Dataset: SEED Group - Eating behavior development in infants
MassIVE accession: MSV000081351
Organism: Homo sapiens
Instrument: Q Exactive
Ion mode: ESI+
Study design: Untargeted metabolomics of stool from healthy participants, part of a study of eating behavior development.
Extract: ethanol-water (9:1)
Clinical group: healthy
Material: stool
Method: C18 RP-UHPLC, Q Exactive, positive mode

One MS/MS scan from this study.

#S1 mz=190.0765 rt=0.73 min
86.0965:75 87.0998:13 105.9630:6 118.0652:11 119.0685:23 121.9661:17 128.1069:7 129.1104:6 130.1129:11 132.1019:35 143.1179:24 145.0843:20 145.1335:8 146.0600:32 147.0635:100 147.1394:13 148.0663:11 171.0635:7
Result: No confident formula. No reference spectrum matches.
